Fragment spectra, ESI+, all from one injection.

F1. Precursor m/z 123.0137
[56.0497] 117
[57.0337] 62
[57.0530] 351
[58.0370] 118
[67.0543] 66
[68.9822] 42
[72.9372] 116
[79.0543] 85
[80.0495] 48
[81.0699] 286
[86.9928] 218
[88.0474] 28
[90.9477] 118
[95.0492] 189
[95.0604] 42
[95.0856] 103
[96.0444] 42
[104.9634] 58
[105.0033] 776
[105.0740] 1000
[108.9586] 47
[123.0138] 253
Precursor loses H2O to 105.0033, 2 H2O to 86.9928. Elutes at 1.6 min.

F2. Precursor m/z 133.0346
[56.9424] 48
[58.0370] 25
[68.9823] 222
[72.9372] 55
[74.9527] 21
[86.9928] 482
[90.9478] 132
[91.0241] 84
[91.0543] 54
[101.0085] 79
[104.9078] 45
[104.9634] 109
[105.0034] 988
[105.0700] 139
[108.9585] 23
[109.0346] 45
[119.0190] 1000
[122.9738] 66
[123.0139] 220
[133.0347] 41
Reads as magnesium adduct ion (MgC3H9O4+). Estimated probability 0.97. Elutes at 1.6 min.

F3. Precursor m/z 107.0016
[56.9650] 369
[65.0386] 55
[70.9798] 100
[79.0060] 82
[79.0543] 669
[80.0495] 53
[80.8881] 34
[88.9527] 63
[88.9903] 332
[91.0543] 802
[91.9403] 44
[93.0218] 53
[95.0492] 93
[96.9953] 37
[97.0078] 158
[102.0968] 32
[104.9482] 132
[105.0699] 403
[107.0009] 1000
Precursor loses H2O to 88.9903, CO to 79.0060, 2 H2O to 70.9798. Elutes at 1.6 min.

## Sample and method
MS platform: Q Exactive HF
Run details: method: LC-HRMS Q Exactive HF, positive mode; extract: solid-phase extraction (HLB disk), acetonitrile/water 10:90; material: river surface water; setting: river, Luxembourg monitoring
Data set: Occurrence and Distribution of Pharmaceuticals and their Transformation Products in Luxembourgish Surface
